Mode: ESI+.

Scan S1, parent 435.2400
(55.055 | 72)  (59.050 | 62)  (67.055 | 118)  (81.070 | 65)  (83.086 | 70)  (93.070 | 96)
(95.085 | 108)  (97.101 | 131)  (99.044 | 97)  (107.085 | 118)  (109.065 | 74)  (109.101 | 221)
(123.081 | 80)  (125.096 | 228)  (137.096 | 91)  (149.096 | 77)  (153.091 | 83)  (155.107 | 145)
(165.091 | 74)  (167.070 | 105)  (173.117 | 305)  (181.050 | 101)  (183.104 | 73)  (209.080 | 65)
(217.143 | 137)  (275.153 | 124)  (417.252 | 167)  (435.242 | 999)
By mass alone: 109.101 C8H13+, 107.085 C8H11+, 97.101 C7H13+, 95.085 C7H11+, 93.070 C7H9+, 83.086 C6H11+, 81.070 C6H9+, 67.055 C5H7+, 59.050 C3H7O+, 55.055 C4H7+. No confident formula. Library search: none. It comes off at 211 s.

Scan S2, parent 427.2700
(59.050 | 76)(C3H7O+)  (71.049 | 55)(C4H7O+)  (81.070 | 44)(C6H9+)  (83.049 | 51)(C5H7O+)  (85.065 | 36)(C5H9O+)  (93.070 | 44)(C7H9+)
(95.049 | 49)(C6H7O+)  (95.085 | 44)(C7H11+)  (97.065 | 40)(C6H9O+)  (99.044 | 103)(C5H7O2+)  (107.085 | 58)(C8H11+)  (109.065 | 56)(C7H9O+)
(111.080 | 37)(C7H11O+)  (121.101 | 44)  (123.080 | 68)  (125.096 | 77)  (127.075 | 122)(C7H11O2+)  (137.096 | 32)(C9H13O+)
(143.108 | 33)  (149.096 | 49)  (153.091 | 43)(C9H13O2+)  (165.091 | 35)(C10H13O2+)  (167.107 | 41)(C10H15O2+)  (183.102 | 47)(C10H15O3+)
(209.117 | 32)(C12H17O3+)  (375.214 | 36)  (393.226 | 33)  (427.268 | 999)(C21H40NaO7+ (precursor))
Tentative composition C21H40NaO7+. Another ion of the same compound would help confirm this. (p = 0.74). It comes off at 211 s.

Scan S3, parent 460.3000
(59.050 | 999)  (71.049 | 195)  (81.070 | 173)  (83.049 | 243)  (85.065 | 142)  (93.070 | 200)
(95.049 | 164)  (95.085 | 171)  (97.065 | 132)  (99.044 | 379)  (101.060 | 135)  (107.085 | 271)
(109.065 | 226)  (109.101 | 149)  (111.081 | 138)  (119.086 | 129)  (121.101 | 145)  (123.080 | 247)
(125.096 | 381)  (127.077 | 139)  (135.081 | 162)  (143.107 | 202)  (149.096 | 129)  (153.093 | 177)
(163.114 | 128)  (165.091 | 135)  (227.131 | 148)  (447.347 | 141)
By mass alone: 119.086 C9H11+, 109.101 C8H13+, 107.085 C8H11+, 95.085 C7H11+, 93.070 C7H9+, 81.070 C6H9+, 59.050 C3H7O+. No confident formula. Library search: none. It comes off at 212 s.

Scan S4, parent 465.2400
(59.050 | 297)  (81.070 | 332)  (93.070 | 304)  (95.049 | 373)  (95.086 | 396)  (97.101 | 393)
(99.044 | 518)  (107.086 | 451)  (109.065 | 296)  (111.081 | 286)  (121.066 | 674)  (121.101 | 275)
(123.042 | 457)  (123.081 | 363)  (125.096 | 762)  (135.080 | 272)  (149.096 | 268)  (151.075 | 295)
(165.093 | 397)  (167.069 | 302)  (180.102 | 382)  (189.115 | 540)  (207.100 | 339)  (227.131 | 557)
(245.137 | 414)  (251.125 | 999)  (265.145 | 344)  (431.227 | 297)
By mass alone: 107.086 C8H11+, 97.101 C7H13+, 95.086 C7H11+, 93.070 C7H9+, 81.070 C6H9+, 59.050 C3H7O+. No confident formula. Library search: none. It comes off at 212 s.

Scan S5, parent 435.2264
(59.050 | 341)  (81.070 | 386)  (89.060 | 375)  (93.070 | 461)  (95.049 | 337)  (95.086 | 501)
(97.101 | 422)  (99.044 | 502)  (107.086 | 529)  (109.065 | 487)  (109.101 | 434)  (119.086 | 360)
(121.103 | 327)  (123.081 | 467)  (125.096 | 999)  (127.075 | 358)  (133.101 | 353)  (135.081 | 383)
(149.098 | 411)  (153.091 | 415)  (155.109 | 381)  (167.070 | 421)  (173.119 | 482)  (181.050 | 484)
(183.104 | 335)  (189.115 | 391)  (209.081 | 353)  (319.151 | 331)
By mass alone: 133.101 C10H13+, 119.086 C9H11+, 109.101 C8H13+, 107.086 C8H11+, 97.101 C7H13+, 95.086 C7H11+, 93.070 C7H9+, 89.060 C4H9O2+, 81.070 C6H9+, 59.050 C3H7O+. Formula candidates: C26H31N2O4+ (score 0.26, explains 91%). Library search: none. It comes off at 213 s.

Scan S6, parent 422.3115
(67.053 | 192)(C5H7+)  (81.068 | 229)  (83.084 | 96)  (93.068 | 200)  (95.084 | 142)  (99.079 | 113)
(107.084 | 141)  (109.100 | 287)  (111.079 | 99)  (121.101 | 116)  (125.096 | 105)  (133.101 | 120)(C10H13+)
(135.117 | 99)(C10H15+)  (149.133 | 250)(C11H17+)  (155.106 | 119)(C9H15O2+)  (159.117 | 224)(C12H15+)  (161.132 | 78)(C12H17+)  (173.117 | 280)(C9H17O3+)
(177.127 | 263)(C12H17O+)  (179.143 | 117)(C12H19O+)  (195.138 | 133)(C12H19O2+)  (229.143 | 844)(C12H21O4+ loss of C9H23NO3)  (230.146 | 142)  (269.174 | 999)
(270.178 | 210)  (277.215 | 218)(C18H29O2+ loss of C3H15NO5)  (351.253 | 245)(C21H35O4+ loss of H9NO3)  (369.264 | 122)(C21H37O5+ loss of 2 H2O + NH3)
The ion is C21H44NO7+. Likely class: Fatty Acyls. (p = 0.97). It comes off at 213 s.

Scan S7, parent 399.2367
(71.049 | 97)(C4H7O+)  (81.070 | 74)(C6H9+)  (83.049 | 64)(C5H7O+)  (93.070 | 72)(C7H9+)  (95.085 | 86)(C7H11+)  (97.065 | 60)(C6H9O+)
(99.044 | 305)(C5H7O2+)  (107.085 | 91)(C8H11+)  (109.065 | 92)(C7H9O+)  (109.101 | 67)(C8H13+)  (111.080 | 77)(C7H11O+)  (121.101 | 69)
(123.080 | 102)  (125.096 | 117)  (135.082 | 65)  (137.096 | 70)(C9H13O+)  (149.096 | 74)  (165.091 | 77)(C10H13O2+)
(167.070 | 75)(C9H11O3+)  (167.107 | 66)(C10H15O2+)  (183.102 | 85)(C10H15O3+)  (209.117 | 69)(C12H17O3+ loss of C9H18O4)  (330.109 | 82)  (347.188 | 65)(C20H27O5+ loss of CH8O2)
(347.227 | 62)  (365.200 | 89)  (365.238 | 61)  (399.236 | 999)(C21H35O7+ (precursor))
Tentative composition C21H35O7+. This scan alone may not settle the call. (p = 0.72). It comes off at 213 s.

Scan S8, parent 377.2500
(55.055 | 222)(C4H7+)  (67.055 | 120)(C5H7+)  (69.034 | 85)(C4H5O+)  (69.070 | 81)(C5H9+)  (71.049 | 81)(C4H7O+)  (79.054 | 195)(C6H7+)
(81.070 | 182)(C6H9+)  (83.086 | 210)(C6H11+)  (93.070 | 103)(C7H9+)  (95.085 | 135)(C7H11+)  (97.101 | 672)(C7H13+)  (99.044 | 137)(C5H7O2+)
(107.086 | 348)(C8H11+)  (109.065 | 105)(C7H9O+)  (119.086 | 83)(C9H11+)  (123.080 | 106)  (125.096 | 999)  (126.099 | 100)
(127.112 | 95)(C8H15O+)  (135.080 | 107)  (143.107 | 268)(C8H15O2+)  (149.096 | 90)  (155.107 | 80)(C9H15O2+)  (199.133 | 116)(C11H19O3+ loss of C8H18O4)
(217.143 | 666)(C11H21O4+ loss of C8H16O3)  (218.146 | 95)  (359.243 | 576)(C19H35O6+ loss of H2O)  (360.247 | 141)
Tentative composition C19H37O7+. It comes off at 214 s.

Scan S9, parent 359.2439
(55.055 | 477)(C4H7+)  (59.050 | 214)(C3H7O+)  (67.054 | 214)(C5H7+)  (69.070 | 187)(C5H9+)  (71.049 | 214)(C4H7O+)  (79.054 | 413)(C6H7+)
(81.070 | 408)(C6H9+)  (83.049 | 207)(C5H7O+)  (83.086 | 354)(C6H11+)  (85.065 | 180)(C5H9O+)  (93.070 | 329)(C7H9+)  (95.086 | 370)(C7H11+)
(97.065 | 206)(C6H9O+)  (97.101 | 806)(C7H13+)  (99.044 | 364)(C5H7O2+)  (99.080 | 210)(C6H11O+)  (107.085 | 615)(C8H11+)  (109.065 | 220)(C7H9O+)
(109.101 | 202)(C8H13+)  (111.080 | 170)(C7H11O+)  (119.086 | 168)(C9H11+)  (123.082 | 272)  (125.096 | 999)  (135.080 | 182)
(143.107 | 260)(C8H15O2+)  (149.096 | 192)  (153.091 | 225)(C9H13O2+)  (307.194 | 209)
Tentative composition C19H35O6+. Another ion of the same compound would help confirm this. (p = 0.69). It comes off at 214 s.

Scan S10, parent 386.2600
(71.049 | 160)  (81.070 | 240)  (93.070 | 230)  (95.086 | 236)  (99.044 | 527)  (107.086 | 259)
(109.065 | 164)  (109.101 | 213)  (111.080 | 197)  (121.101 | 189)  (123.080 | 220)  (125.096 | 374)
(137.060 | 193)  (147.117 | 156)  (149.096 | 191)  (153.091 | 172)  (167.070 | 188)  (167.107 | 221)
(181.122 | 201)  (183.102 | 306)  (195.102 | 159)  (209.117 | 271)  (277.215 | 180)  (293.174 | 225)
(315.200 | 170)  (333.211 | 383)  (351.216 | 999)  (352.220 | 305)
By mass alone: 147.117 C11H15+, 109.101 C8H13+, 107.086 C8H11+, 95.086 C7H11+, 93.070 C7H9+, 81.070 C6H9+. No confident formula. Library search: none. It comes off at 215 s.

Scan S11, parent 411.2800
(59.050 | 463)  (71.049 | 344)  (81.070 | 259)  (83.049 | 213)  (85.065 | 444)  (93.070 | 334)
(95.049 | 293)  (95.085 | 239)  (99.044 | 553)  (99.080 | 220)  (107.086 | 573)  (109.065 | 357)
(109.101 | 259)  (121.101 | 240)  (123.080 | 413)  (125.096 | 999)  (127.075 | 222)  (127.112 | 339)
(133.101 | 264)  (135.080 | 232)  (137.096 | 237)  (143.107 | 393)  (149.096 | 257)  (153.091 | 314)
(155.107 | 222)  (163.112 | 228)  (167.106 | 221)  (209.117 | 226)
By mass alone: 133.101 C10H13+, 109.101 C8H13+, 107.086 C8H11+, 95.085 C7H11+, 93.070 C7H9+, 81.070 C6H9+, 59.050 C3H7O+. No confident formula. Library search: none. It comes off at 215 s.

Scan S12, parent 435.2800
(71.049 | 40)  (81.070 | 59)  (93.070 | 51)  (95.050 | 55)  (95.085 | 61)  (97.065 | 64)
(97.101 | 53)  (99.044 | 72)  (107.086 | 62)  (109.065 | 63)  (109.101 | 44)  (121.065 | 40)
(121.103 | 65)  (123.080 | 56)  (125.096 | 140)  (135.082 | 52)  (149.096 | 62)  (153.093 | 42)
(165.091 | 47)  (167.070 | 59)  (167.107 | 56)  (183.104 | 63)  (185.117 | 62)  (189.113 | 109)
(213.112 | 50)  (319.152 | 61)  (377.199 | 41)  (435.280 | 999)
By mass alone: 109.101 C8H13+, 107.086 C8H11+, 97.101 C7H13+, 95.085 C7H11+, 95.050 C6H7O+, 93.070 C7H9+, 81.070 C6H9+. No confident formula. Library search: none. It comes off at 216 s.

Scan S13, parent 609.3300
(81.071 | 186)(C6H9+)  (83.050 | 126)(C5H7O+)  (85.065 | 121)(C5H9O+)  (95.086 | 124)(C7H11+)  (99.045 | 267)(C5H7O2+)  (107.087 | 251)(C8H11+)
(109.065 | 129)(C7H9O+)  (111.045 | 130)(C6H7O2+)  (119.087 | 210)  (123.044 | 122)(C7H7O2+)  (123.082 | 236)  (125.061 | 225)(C7H9O2+)
(125.098 | 247)  (151.076 | 122)(C9H11O2+)  (153.055 | 990)(C8H9O3+)  (165.055 | 133)(C9H9O3+)  (167.070 | 368)(C9H11O3+)  (180.102 | 969)(C10H14NO2+)
(181.049 | 639)  (191.072 | 220)  (225.077 | 174)  (303.175 | 275)(C22H23O+)  (323.090 | 999)  (351.183 | 210)
(353.108 | 310)(C14H17N4O7+)  (355.118 | 703)(C20H19O6+)  (395.208 | 214)  (609.328 | 985)(C33H45N4O7+ (precursor))
Likely formula C33H44N4O7 ([M+H]+, ion C33H45N4O7+). This scan alone may not settle the call. (p = 0.71). It comes off at 216 s.
Candidates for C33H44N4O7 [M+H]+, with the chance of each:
  CCC1=C(C)C(Cc2[nH]c(Cc3[nH]c(CC4NC(=O)C(C)=C4CCO)c(C)c3CCC(=O)O)c(CCC(=O)O)c2C)NC1=O: 19%
  CC=C1C(=O)NC(Cc2[nH]c(Cc3[nH]c(=CC4NC(=O)C(C)C4CC)c(=CO)c3CCC(=O)O)c(CCC(=O)O)c2C)C1C: 3%
  CCC1C(=O)NC(Cc2[nH]c(Cc3[nH]c(C=C4NC(=O)C(C)C4CC)c(C)c3CCC(=O)O)c(CCC(=O)O)c2C)C1=CO: 3%
  not listed: 75%

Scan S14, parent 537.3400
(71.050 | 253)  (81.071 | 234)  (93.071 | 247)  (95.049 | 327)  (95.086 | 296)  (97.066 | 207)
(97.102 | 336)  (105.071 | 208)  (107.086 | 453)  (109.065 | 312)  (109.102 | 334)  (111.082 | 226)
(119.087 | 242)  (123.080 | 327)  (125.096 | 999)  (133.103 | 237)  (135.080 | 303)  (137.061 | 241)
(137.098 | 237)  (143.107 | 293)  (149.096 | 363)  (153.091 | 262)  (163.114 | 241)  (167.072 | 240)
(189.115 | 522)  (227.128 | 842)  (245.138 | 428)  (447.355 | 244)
By mass alone: 111.082 C7H11O+, 109.102 C8H13+, 107.086 C8H11+, 105.071 C8H9+, 97.102 C7H13+, 97.066 C6H9O+, 95.086 C7H11+, 93.071 C7H9+, 81.071 C6H9+, 71.050 C4H7O+. No confident formula. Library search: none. It comes off at 216 s.

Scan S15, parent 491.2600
(59.050 | 194)(C3H7O+)  (81.070 | 149)(C6H9+)  (93.070 | 162)(C7H9+)  (95.049 | 166)(C6H7O+)  (95.087 | 179)(C7H11+)  (97.065 | 148)(C6H9O+)
(99.045 | 207)(C5H7O2+)  (107.086 | 208)(C8H11+)  (109.066 | 220)(C7H9O+)  (111.082 | 149)(C7H11O+)  (121.103 | 187)  (123.082 | 170)
(125.096 | 354)  (135.081 | 177)  (149.096 | 350)  (153.091 | 160)(C9H13O2+)  (163.114 | 171)  (165.091 | 198)(C10H13O2+)
(167.107 | 195)(C10H15O2+)  (189.115 | 162)  (213.115 | 220)  (227.131 | 446)  (245.142 | 170)  (269.138 | 163)
(335.188 | 181)(C19H27O5+ loss of C6H13NaO3)  (439.232 | 161)  (457.242 | 221)  (491.261 | 999)(C25H40NaO8+ (precursor))
Likely formula C25H40O8 ([M+Na]+, ion C25H40NaO8+). (p = 0.77). It comes off at 216 s.

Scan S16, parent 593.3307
(59.050 | 103)(C3H7O+)  (93.071 | 106)(C7H9+)  (95.050 | 126)(C6H7O+)  (95.086 | 101)(C7H11+)  (97.066 | 100)(C6H9O+)  (107.087 | 121)(C8H11+)
(109.066 | 120)(C7H9O+)  (109.102 | 109)(C8H13+)  (123.082 | 118)  (125.061 | 96)(C7H9O2+)  (125.096 | 184)  (135.082 | 105)
(141.092 | 100)  (143.108 | 99)  (149.098 | 84)  (153.093 | 126)  (167.070 | 172)(C9H11O3+)  (181.052 | 126)
(227.131 | 103)  (299.143 | 162)(C22H19O+)  (300.142 | 164)  (309.168 | 79)  (335.097 | 164)(C14H15N4O6+)  (379.209 | 216)(C21H31O6+)
(467.236 | 192)(C30H31N2O3+ loss of C3H14N2O3)  (477.254 | 94)(C32H33N2O2+ loss of CH12N2O4)  (479.269 | 120)  (593.329 | 999)(C33H45N4O6+ (precursor))
Tentative composition C33H45N4O6+. This scan alone may not settle the call. (p = 0.63). It comes off at 217 s.

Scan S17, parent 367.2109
(71.049 | 48)(C4H7O+)  (81.070 | 76)(C6H9+)  (85.065 | 55)(C5H9O+)  (93.070 | 74)(C7H9+)  (95.049 | 67)(C6H7O+)  (95.086 | 78)(C7H11+)
(99.044 | 114)(C5H7O2+)  (101.060 | 79)(C5H9O2+)  (105.071 | 48)(C8H9+)  (107.086 | 93)(C8H11+)  (109.065 | 59)(C7H9O+)  (109.101 | 66)(C8H13+)
(111.081 | 67)(C7H11O+)  (121.101 | 73)  (123.081 | 76)  (125.098 | 70)  (133.102 | 54)(C10H13+)  (135.081 | 47)
(137.097 | 46)(C9H13O+)  (149.096 | 54)  (151.112 | 49)(C10H15O+)  (153.091 | 45)(C9H13O2+)  (163.112 | 58)(C11H15O+)  (183.101 | 46)(C10H15O3+ loss of C10H16O3)
(207.100 | 74)(C12H15O3+ loss of C8H16O3)  (251.126 | 46)(C14H19O4+ loss of C6H12O2)  (349.205 | 85)  (367.210 | 999)(C20H31O6+ (precursor))
Tentative composition C20H31O6+. (p = 0.67). It comes off at 217 s.

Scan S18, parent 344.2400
(71.050 | 111)(C4H7O+)  (81.070 | 132)(C6H9+)  (93.070 | 100)(C7H9+)  (95.085 | 116)(C7H11+)  (99.044 | 444)(C5H7O2+)  (99.080 | 94)(C6H11O+)
(107.085 | 109)(C8H11+)  (109.065 | 124)(C7H9O+)  (109.101 | 99)(C8H13+)  (123.080 | 111)  (125.096 | 109)  (127.112 | 278)(C8H15O+)
(137.096 | 94)(C9H13O+)  (155.107 | 219)(C9H15O2+ loss of C9H19NO3)  (163.112 | 208)(C11H15O+ loss of C7H19NO4)  (187.114 | 90)  (193.122 | 134)  (205.122 | 675)
(206.126 | 106)  (211.133 | 106)(C12H19O3+ loss of C6H15NO2)  (223.133 | 999)  (224.136 | 178)  (249.185 | 145)(C16H25O2+ loss of C2H9NO3)  (273.185 | 128)(C18H25O2+ loss of H9NO3)
(291.195 | 559)(C18H27O3+ loss of 2 H2O + NH3)  (292.198 | 135)  (309.205 | 760)(C18H29O4+ loss of H2O + NH3)  (310.208 | 167)
Likely formula C18H30O5 ([M+NH4]+, ion C18H34NO5+). This scan alone may not settle the call. (p = 0.82). It comes off at 217 s.

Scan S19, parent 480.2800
(67.055 | 172)(C5H7+)  (81.070 | 98)(C6H9+)  (83.086 | 106)(C6H11+)  (93.070 | 82)(C7H9+)  (95.085 | 102)(C7H11+)  (97.101 | 314)(C7H13+)
(107.086 | 145)(C8H11+)  (109.101 | 456)(C8H13+)  (119.086 | 91)(C9H11+)  (125.096 | 625)  (135.081 | 106)  (137.060 | 118)(C8H9O2+)
(137.096 | 98)(C9H13O+)  (153.093 | 110)  (155.107 | 330)(C9H15O2+)  (171.102 | 155)(C9H15O3+)  (173.117 | 743)(C9H17O3+)  (189.112 | 683)(C9H17O4+)
(227.128 | 825)(C12H19O4+)  (228.131 | 114)  (229.143 | 120)(C12H21O4+)  (245.138 | 999)(C12H21O5+)  (246.141 | 163)  (275.148 | 743)(C13H23O6+)
(276.151 | 107)  (427.232 | 150)(C22H35O8+ loss of 2 H2O + NH3)  (445.244 | 432)(C22H37O9+ loss of H2O + NH3)  (446.247 | 147)
Tentative composition C22H42NO10+. It comes off at 218 s.

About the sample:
Organism: Homo sapiens
Mass spectrometer: Q Exactive
Preparation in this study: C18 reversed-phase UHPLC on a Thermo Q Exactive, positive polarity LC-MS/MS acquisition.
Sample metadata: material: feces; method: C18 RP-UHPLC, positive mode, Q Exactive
Study: ONR HumanStudy
